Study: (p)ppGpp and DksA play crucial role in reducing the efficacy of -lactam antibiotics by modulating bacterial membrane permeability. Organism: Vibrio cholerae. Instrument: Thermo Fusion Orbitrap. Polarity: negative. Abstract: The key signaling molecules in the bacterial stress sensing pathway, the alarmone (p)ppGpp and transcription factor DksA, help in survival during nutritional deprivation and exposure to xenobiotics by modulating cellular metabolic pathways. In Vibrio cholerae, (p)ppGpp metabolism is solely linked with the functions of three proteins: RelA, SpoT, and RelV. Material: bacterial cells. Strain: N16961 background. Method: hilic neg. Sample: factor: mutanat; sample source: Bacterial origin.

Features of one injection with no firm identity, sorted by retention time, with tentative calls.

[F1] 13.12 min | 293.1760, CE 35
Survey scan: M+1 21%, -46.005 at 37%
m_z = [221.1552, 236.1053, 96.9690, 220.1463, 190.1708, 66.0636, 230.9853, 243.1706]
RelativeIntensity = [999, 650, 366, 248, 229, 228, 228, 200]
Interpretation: Composition C17H25O4-; not identified further. This scan alone may not settle the call.

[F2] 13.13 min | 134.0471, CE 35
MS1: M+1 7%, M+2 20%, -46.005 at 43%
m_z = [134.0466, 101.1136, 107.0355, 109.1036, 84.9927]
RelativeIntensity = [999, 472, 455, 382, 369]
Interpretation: Tentative composition C5H4N5-. This scan alone may not settle the call.

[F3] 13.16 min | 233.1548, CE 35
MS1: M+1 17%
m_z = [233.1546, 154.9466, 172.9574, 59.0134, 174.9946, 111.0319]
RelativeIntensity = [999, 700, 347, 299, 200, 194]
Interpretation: Tentative composition C15H21O2-. This scan alone may not settle the call. Some main peaks are unassigned, so the spectrum may be mixed.

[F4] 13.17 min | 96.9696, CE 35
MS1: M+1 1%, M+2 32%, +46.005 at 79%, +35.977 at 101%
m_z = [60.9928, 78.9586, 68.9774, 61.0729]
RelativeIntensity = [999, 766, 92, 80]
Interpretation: CH2ClO3-; most likely CH3ClO3 as [M-H]-. No structure assigned. This scan alone may not settle the call. (p = 0.80).
Structure candidates, most likely first: chloromethanetriol, OC(O)(O)Cl as [M-H]-, p=0.21; Carbonic acid, O=C(O)O as [M+Cl]-, p=0.05; not listed, p=0.74
Fragment ions: 60.9928 CHO3- loss of HCl; 78.9586 CClO2- loss of H2O

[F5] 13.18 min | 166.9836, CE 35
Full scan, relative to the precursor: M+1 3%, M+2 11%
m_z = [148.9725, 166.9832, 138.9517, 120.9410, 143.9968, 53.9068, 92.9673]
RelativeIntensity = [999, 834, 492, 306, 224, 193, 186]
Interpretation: Likely inorganic or metal-containing ion. This scan alone may not settle the call. (p = 0.78)

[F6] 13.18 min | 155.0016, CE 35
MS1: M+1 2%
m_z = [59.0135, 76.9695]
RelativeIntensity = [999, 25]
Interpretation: Tentative composition C3H7O5S-. This spectrum alone may not be enough to confirm it. (p = 0.79).
Structure candidates for C3H8O5S [M-H]-, most likely first: LLQ, O=S(=O)(O)CC(O)CO, p=0.45; 2,2-dihydroxypropane-1-sulfonic acid, CC(O)(O)CS(=O)(=O)O, p=0.03; not listed, p=0.52
Fragment ions: 59.0135 C2H3O2- loss of CH4O3S

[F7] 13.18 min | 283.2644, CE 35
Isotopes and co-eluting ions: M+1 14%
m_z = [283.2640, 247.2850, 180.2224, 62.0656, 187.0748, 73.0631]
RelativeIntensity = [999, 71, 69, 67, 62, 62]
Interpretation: Tentative composition C18H35O2-.

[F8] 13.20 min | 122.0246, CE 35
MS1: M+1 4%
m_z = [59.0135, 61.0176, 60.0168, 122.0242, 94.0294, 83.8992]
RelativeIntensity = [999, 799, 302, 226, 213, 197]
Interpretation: C6H4NO2-; most likely C6H5NO2 as [M-H]-. No structure assigned.
